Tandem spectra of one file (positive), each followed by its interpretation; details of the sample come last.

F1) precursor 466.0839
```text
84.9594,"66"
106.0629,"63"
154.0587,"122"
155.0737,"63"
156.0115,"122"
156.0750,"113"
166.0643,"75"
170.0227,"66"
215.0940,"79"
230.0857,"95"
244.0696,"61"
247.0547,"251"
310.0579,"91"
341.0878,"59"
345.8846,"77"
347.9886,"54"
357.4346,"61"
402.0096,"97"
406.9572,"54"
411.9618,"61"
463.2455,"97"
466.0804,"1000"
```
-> Ranked ion formulas (unconfirmed): C20H15F3N3O7+, score 0.17. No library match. It comes off at 4.0 min.

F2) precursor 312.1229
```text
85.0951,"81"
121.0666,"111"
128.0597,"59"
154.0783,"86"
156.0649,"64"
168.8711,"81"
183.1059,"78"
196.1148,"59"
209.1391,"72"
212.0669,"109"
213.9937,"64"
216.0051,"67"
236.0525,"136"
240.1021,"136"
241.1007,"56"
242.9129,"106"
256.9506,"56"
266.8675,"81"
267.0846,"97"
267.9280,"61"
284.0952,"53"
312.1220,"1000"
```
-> Best ion formula, uncertain: C18H18NO4+. This scan alone may not settle the call. It comes off at 4.0 min.

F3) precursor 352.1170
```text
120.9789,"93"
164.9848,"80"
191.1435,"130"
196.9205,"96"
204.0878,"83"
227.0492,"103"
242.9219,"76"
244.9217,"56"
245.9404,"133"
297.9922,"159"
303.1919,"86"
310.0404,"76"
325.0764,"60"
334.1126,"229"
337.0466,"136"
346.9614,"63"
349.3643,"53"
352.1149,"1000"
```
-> Best ion formula, uncertain: C20H18NO5+. This scan alone may not settle the call. It comes off at 4.0 min.

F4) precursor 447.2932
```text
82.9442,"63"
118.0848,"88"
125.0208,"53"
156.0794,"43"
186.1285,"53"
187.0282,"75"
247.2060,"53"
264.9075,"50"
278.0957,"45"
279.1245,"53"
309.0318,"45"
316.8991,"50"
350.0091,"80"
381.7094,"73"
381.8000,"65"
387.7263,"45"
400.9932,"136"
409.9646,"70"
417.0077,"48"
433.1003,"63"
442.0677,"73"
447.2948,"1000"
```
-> Best ion formula, uncertain: C21H44NaO8+. Another ion of the same compound would help confirm this. It comes off at 4.1 min.

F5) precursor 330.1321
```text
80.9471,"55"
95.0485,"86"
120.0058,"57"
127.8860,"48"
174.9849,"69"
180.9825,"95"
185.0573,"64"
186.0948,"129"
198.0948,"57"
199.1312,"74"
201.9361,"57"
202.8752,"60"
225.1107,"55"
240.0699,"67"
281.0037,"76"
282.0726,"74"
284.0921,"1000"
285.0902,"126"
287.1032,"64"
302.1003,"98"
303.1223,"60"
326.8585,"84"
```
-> Best ion formula, uncertain: C18H20NO5+. This scan alone may not settle the call. It comes off at 4.1 min.
Peaks:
- 303.1223 C17H19O5+
- 302.1003 C16H16NO5+
- 284.0921 C16H14NO4+
- 225.1107 C12H17O4+
- 95.0485 C6H7O+

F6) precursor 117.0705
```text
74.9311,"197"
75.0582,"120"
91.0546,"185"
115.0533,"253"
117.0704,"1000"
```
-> Composition C9H9+; not identified further. It comes off at 4.2 min.

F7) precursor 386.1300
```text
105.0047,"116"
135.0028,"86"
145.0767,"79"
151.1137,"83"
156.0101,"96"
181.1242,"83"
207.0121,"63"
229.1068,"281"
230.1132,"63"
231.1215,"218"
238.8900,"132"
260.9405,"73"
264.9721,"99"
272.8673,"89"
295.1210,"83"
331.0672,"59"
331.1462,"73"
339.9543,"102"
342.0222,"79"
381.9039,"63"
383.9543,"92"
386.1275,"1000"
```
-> Best ion formula, uncertain: C18H20N5O3S+. This scan alone may not settle the call. It comes off at 4.3 min.

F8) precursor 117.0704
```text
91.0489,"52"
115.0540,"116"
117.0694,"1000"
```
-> Composition C9H9+; not identified further. It comes off at 4.4 min.

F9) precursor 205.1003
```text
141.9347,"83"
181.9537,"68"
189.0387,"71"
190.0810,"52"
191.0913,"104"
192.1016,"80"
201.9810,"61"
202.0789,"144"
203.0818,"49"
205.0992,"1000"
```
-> Best ion formula, uncertain: C16H13+. This scan alone may not settle the call. It comes off at 4.4 min.

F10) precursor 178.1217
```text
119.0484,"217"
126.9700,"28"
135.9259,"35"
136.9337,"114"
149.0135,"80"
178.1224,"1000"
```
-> Best ion formula, uncertain: C11H16NO+. This scan alone may not settle the call. It comes off at 4.5 min.

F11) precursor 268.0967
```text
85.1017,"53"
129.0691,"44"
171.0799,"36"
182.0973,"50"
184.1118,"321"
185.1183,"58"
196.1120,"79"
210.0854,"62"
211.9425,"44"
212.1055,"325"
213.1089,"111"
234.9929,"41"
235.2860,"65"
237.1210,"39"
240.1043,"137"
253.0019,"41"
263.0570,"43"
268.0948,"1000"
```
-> Composition C16H14NO3+; not identified further. This scan alone may not settle the call. It comes off at 4.6 min.
Peaks:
- 268.0948 C16H14NO3+ (precursor)
- 212.1055 C14H14NO+
- 196.1120 C14H14N+
- 184.1118 C13H14N+
- 171.0799 C12H11O+
- 129.0691 C10H9+
Candidates, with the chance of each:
- Coumarin 343, O=C(O)c1cc2cc3c4c(c2oc1=O)CCCN4CCC3 as [M+H-H2O]+ (0.30)
- Cc1cc2oc(=O)ccc2c2c(=O)c3c([nH]c12)CCC3 as [M+H]+ (0.03)
- 7-methoxy-4-methyl-3-pyridin-3-ylchromen-2-one, COc1ccc2c(C)c(-c3cccnc3)c(=O)oc2c1 as [M+H]+ (0.03)
- other (0.64)

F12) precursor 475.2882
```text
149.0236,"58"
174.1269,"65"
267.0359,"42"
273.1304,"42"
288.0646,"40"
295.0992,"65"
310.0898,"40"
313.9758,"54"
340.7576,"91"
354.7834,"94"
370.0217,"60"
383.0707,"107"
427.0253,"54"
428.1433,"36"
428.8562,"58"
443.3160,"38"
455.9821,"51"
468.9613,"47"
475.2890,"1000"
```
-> Best ion formula, uncertain: C28H43O4S+. This scan alone may not settle the call. It comes off at 4.7 min.

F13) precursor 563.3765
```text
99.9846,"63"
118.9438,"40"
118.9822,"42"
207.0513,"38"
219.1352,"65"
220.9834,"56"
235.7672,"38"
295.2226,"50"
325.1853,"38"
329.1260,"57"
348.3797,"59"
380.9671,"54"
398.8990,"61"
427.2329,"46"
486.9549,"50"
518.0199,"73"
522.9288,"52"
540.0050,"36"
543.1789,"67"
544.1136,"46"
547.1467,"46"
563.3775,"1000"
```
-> Composition C27H56NaO10+; not identified further. Another ion of the same compound would help confirm this. It comes off at 4.7 min.

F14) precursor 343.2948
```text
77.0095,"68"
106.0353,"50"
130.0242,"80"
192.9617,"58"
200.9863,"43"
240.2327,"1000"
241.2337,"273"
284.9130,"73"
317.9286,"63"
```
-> Composition C19H39N2O3+; not identified further. This scan alone may not settle the call. It comes off at 4.7 min.
Peaks:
- 240.2327 C15H30NO+

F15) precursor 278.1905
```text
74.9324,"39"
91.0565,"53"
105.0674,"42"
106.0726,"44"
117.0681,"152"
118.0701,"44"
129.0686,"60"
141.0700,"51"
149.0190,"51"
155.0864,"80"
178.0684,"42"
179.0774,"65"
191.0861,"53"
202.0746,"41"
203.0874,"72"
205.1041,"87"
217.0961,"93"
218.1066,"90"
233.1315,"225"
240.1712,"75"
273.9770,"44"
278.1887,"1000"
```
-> Composition C20H24N+; not identified further. It comes off at 4.7 min.

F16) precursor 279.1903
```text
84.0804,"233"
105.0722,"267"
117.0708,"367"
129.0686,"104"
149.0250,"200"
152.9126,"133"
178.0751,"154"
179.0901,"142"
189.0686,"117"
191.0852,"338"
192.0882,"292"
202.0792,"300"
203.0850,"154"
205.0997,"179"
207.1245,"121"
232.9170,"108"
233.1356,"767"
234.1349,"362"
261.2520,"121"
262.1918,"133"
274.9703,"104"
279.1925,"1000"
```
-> Fragments with one fitting formula: 84.0804 C5H10N+. Often a marker: 84.0804 (lysine or pipecolate immonium); isomers are possible. No formula scored well. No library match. It comes off at 4.7 min.

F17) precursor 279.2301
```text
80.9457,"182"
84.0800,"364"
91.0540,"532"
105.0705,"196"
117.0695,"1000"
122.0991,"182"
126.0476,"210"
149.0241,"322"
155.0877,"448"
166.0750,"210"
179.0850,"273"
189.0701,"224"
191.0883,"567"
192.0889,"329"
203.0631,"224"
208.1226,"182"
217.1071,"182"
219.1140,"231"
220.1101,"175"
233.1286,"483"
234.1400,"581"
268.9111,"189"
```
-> Fragments with one fitting formula: 91.0540 C7H7+. Often a marker: 91.0540 (benzyl or tropylium); isomers are possible. No formula scored well. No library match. It comes off at 4.8 min.

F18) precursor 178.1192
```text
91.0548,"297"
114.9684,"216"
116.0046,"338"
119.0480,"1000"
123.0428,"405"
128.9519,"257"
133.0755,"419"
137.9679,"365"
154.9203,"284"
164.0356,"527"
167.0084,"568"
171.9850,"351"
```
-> Fragments with one fitting formula: 133.0755 C8H9N2+. No formula scored well. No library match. It comes off at 4.9 min.

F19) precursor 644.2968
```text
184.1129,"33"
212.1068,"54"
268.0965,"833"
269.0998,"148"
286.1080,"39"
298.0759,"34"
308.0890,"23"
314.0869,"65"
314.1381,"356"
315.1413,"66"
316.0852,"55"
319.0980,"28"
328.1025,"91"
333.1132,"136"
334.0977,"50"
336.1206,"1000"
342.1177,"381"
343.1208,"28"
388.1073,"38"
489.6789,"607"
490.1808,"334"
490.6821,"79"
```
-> Likely Coumarin 314, CCOC(=O)c1cc2cc3c4c(c2oc1=O)CCCN4CCC3 (C18H19NO4, [2M+NH4]+). Class: Coumarins and derivatives. Another ion of the same compound would help confirm this. It comes off at 5.0 min.
Peaks:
- 342.1177 C15H20NO8+
- 336.1206 C20H18NO4+
- 334.0977 C22H12N3O+
- 333.1132 C21H17O4+
- 328.1025 C14H18NO8+
- 314.1381 C18H20NO4+
- 314.0869 C13H16NO8+
- 268.0965 C16H14NO3+ from *C(=O)c1cc2cc3c4c(c2oc1=O)CCCN4CCC3
- 212.1068 C14H14NO+

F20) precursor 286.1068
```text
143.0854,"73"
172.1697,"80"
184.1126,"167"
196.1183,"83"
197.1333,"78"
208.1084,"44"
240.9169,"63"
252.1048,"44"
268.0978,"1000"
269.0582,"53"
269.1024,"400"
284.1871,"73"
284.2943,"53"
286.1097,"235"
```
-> Likely Coumarin 343, O=C(O)c1cc2cc3c4c(c2oc1=O)CCCN4CCC3 (C16H15NO4, [M+H]+). It comes off at 5.0 min.
Peaks:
- 286.1097 C16H16NO4+ (precursor)
- 268.0978 C16H14NO3+
- 184.1126 C13H14N+
- 143.0854 C11H11+
Candidates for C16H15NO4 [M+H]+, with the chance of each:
- Coumarin 343, O=C(O)c1cc2cc3c4c(c2oc1=O)CCCN4CCC3 (0.79)
- other (0.21)

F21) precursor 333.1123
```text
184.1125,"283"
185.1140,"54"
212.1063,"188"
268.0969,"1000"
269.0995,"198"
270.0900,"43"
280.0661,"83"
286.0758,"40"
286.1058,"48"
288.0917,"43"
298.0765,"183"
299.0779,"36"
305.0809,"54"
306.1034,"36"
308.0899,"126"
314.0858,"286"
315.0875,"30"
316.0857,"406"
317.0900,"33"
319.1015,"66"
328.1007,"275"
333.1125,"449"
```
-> Reads as metal adduct ion. It comes off at 5.0 min.

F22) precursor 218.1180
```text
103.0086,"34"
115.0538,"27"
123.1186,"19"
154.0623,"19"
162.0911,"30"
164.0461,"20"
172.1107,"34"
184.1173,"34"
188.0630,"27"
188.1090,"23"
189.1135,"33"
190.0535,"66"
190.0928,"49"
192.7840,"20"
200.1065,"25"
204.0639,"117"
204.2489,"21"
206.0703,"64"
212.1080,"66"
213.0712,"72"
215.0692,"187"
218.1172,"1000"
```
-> C13H16NO2+; most likely C13H15NO2 as [M+H]+. No structure assigned. It comes off at 5.0 min.

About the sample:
Study organism: Homo sapiens
Mass spectrometer: maXis
Study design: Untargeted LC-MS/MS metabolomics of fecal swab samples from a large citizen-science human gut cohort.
Data set: AmericanGut3K dataset
Accession: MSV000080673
